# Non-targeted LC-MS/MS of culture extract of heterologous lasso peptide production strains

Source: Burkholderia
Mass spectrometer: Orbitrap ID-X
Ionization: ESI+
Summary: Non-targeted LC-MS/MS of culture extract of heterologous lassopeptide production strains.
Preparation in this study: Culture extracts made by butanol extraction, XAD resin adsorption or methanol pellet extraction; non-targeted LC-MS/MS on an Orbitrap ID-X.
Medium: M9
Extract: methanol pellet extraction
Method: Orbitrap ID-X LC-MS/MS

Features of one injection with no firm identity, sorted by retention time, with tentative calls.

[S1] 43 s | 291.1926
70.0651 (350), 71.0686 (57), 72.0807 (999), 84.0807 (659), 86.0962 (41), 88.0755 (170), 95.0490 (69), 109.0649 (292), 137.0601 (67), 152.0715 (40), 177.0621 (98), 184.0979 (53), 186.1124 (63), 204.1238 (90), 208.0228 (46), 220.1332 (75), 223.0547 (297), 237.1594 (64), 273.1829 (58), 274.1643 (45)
Ranked ion formulas (unconfirmed): C13H27N2O5+, score 0.84. Top candidate: [M+H]+ of C13H26N2O5. Under C13H27N2O5+: assigned ions: 274.1643 C13H24NO5+, 237.1594 C13H21N2O2+, 220.1332 C13H18NO2+, 204.1238 C9H18NO4+, 186.1124 C9H16NO3+, 152.0715 C8H10NO2+, 137.0601 C8H9O2+, 109.0649 C7H9O+, 95.0490 C6H7O+, 88.0755 C4H10NO+, 86.0962 C5H12N+, 84.0807 C5H10N+, 72.0807 C4H10N+, 70.0651 C4H8N+. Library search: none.

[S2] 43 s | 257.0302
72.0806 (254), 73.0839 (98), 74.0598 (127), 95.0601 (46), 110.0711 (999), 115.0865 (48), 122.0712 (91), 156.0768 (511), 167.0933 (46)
No confident formula. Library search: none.

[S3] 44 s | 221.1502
58.0654 (724, C3H8N+), 70.0655 (190, C4H8N+), 72.0811 (904, C4H10N+), 73.0287 (64, C3H5O2+), 73.0845 (162), 74.0603 (49, C3H8NO+), 74.0879 (48), 84.0811 (50, C5H10N+), 88.0761 (999, C4H10NO+), 100.0763 (78, C5H10NO+), 102.0919 (62, C5H12NO+), 116.0713 (166, C5H10NO2+), 118.0870 (131, C5H12NO2+), 132.1028 (228, C6H14NO2+ loss of C3H7NO2), 162.1138 (177)
Ion formula probably C9H21N2O4+.

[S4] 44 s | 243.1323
70.0648 (117, C4H8N+), 72.0808 (204, C4H10N+), 73.0842 (71), 84.0812 (70, C5H10N+), 88.0758 (131, C4H10NO+), 90.9767 (226), 94.0814 (46), 106.9508 (957), 110.0716 (249), 111.0894 (999, C4H12N2Na+), 113.0211 (263, C3H6NaO3+), 116.9370 (57), 124.9378 (125), 153.1002 (991, C6H14N2NaO+ loss of C3H6O3), 183.1107 (77, C7H16N2NaO2+ loss of C2H4O2), 207.1122 (68)
Ion C9H20N2NaO4+, likely [M+Na]+ of C9H20N2O4; structure open. Likely class: Organooxygen compounds. Another ion of the same compound would help confirm this.

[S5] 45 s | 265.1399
70.0650 (999, C4H8N+), 72.0811 (40, C4H10N+), 81.0333 (56, C5H5O+), 84.0812 (46, C5H10N+), 98.0602 (79, C5H8NO+), 114.0549 (172, C5H8NO2+), 116.0705 (587, C5H10NO2+), 122.0713 (578), 144.0476 (123), 196.8687 (740), 196.8888 (43), 244.0753 (42)
Ion formula probably C10H21N2O6+.

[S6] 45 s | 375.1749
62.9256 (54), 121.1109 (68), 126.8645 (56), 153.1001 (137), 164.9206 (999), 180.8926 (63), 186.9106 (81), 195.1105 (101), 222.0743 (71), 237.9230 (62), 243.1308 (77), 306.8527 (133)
Composition C14H28N2NaO8+; not identified further. Another ion of the same compound would help confirm this. Some main peaks are unassigned, so the spectrum may be mixed.

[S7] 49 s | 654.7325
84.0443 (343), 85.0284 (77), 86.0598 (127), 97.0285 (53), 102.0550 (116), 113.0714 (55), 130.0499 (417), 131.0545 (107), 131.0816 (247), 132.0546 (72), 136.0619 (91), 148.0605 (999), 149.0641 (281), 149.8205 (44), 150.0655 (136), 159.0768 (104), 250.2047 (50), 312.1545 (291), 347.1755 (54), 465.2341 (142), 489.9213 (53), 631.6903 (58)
Fragments with one fitting formula: 159.0768 C6H11N2O3+, 148.0605 C5H10NO4+, 136.0619 C5H6N5+, 131.0816 C5H11N2O2+, 130.0499 C5H8NO3+, 113.0714 C5H9N2O+, 102.0550 C4H8NO2+, 97.0285 C5H5O2+, 86.0598 C4H8NO+, 85.0284 C4H5O2+, 84.0443 C4H6NO+. Possible markers: 84.0443 (glutamate or glutamine fragment). No confident formula. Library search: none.

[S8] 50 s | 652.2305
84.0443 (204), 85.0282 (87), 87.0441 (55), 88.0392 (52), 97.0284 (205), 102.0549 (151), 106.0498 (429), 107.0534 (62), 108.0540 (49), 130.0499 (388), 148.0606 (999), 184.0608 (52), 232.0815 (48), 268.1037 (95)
Fragments with one fitting formula: 148.0606 C5H10NO4+, 130.0499 C5H8NO3+, 106.0498 C3H8NO3+, 102.0549 C4H8NO2+, 97.0284 C5H5O2+, 88.0392 C3H6NO2+, 87.0441 C4H7O2+, 85.0282 C4H5O2+, 84.0443 C4H6NO+. Possible markers: 84.0443 (glutamate or glutamine fragment). No confident formula. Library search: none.

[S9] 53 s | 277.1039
56.0494 (40, C3H6N+), 60.0443 (67, C2H6NO+), 70.0650 (50, C4H8N+), 84.0443 (999, C4H6NO+), 102.0549 (190, C4H8NO2+), 102.0913 (46, C5H12NO+), 106.0498 (52, C3H8NO3+), 126.0550 (44, C6H8NO2+), 130.0499 (619, C5H8NO3+), 138.0551 (59, C7H8NO2+), 139.0584 (84), 148.0605 (190, C5H10NO4+), 168.0658 (42, C8H10NO3+)
Tentatively Glu-glu, NC(CCC(=O)O)C(=O)NC(CCC(=O)O)C(=O)O or a related isomer (C10H16N2O7, [M+H]+).
Possible structures for C10H16N2O7 [M+H]+ (probability): Glu-glu, NC(CCC(=O)O)C(=O)NC(CCC(=O)O)C(=O)O: 66%; .gamma.-Glutamyl-L-glutamic Acid, NC(CCC(=O)NC(CCC(=O)O)C(=O)O)C(=O)O: 7%; something else: 27%

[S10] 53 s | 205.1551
58.0651 (375, C3H8N+), 72.0807 (64, C4H10N+), 86.0600 (148, C4H8NO+), 102.0913 (999, C5H12NO+)
Ion C9H21N2O3+, likely [M+H]+ of C9H20N2O3; structure open.

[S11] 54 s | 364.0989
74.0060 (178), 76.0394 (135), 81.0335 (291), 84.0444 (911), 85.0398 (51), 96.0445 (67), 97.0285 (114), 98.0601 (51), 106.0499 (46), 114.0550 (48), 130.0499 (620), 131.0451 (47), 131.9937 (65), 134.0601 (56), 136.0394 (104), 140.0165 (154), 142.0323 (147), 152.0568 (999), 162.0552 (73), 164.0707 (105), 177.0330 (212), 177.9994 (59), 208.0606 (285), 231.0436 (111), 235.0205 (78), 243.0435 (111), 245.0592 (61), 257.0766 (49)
Fragments with one fitting formula: 130.0499 C5H8NO3+, 98.0601 C5H8NO+, 97.0285 C5H5O2+, 96.0445 C5H6NO+, 85.0398 C3H5N2O+, 84.0444 C4H6NO+, 81.0335 C5H5O+, 76.0394 C2H6NO2+. Possible markers: 84.0444 (glutamate or glutamine fragment). No confident formula. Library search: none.

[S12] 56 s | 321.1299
60.0443 (171, C2H6NO+), 68.0494 (170, C4H6N+), 69.0333 (102, C4H5O+), 70.0650 (784, C4H8N+), 71.0683 (134), 74.0598 (145, C3H8NO+), 84.0443 (223, C4H6NO+), 86.0599 (999, C4H8NO+), 87.0632 (227), 88.0392 (138, C3H6NO2+), 88.0756 (431, C4H10NO+), 102.0550 (120, C4H8NO2+), 104.0355 (46), 105.1022 (162, C4H13N2O+), 106.0500 (49, C3H8NO3+), 113.0709 (144, C5H9N2O+), 114.0550 (521, C5H8NO2+), 114.0744 (80), 115.0582 (105), 120.0655 (136, C4H10NO3+), 131.0815 (579, C5H11N2O2+), 132.0850 (148), 142.0502 (100, C6H8NO3+), 149.0598 (51, C9H9O2+), 156.0659 (176, C7H10NO3+), 161.0596 (95, C10H9O2+), 172.0606 (53, C7H10NO4+), 186.0758 (119, C8H12NO4+)
Ion formula probably C12H21N2O8+. Likely class: Carboxylic acids and derivatives.
Possible structures for C12H20N2O8 [M+H]+ (probability): Mugineic acid, O=C(O)C(O)CCNC(C(=O)O)C(O)CN1CCC1C(=O)O: 38%; 3-epi-3-hydroxy-2'-deoxymugineic acid, O=C(O)C(O)CCNC(CCN1CC(O)C1C(=O)O)C(=O)O: 5%; something else: 57%

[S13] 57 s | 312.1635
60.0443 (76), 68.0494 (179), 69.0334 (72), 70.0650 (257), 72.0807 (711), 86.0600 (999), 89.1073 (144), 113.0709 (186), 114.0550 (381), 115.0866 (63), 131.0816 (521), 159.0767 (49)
Fragments with one fitting formula: 131.0816 C5H11N2O2+, 115.0866 C5H11N2O+, 114.0550 C5H8NO2+, 113.0709 C5H9N2O+, 89.1073 C4H13N2+, 86.0600 C4H8NO+, 72.0807 C4H10N+, 70.0650 C4H8N+, 69.0334 C4H5O+, 68.0494 C4H6N+, 60.0443 C2H6NO+. Possible markers: 70.0650 (proline immonium). No confident formula. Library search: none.

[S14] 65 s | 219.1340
55.0545 (156, C4H7+), 56.0498 (40, C3H6N+), 58.0654 (252, C3H8N+), 69.0702 (119, C5H9+), 70.0654 (77, C4H8N+), 72.0811 (125, C4H10N+), 73.0651 (145, C4H9O+), 84.0448 (408, C4H6NO+), 86.0968 (999, C5H12N+), 90.0918 (155, C4H12NO+), 100.0762 (395, C5H10NO+), 102.0919 (722, C5H12NO+), 130.0508 (108, C5H8NO3+ loss of C4H11NO), 202.1094 (48)
Ion C9H19N2O4+, likely [M+H]+ of C9H18N2O4; structure open.

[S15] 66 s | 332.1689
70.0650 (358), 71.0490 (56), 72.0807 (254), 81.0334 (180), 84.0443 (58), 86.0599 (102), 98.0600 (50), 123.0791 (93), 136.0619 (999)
Fragments with one fitting formula: 136.0619 C5H6N5+, 98.0600 C5H8NO+, 86.0599 C4H8NO+, 84.0443 C4H6NO+, 81.0334 C5H5O+, 72.0807 C4H10N+, 71.0490 C4H7O+, 70.0650 C4H8N+. Possible markers: 136.0619 (protonated adenine), 70.0650 (proline immonium). No confident formula. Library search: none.
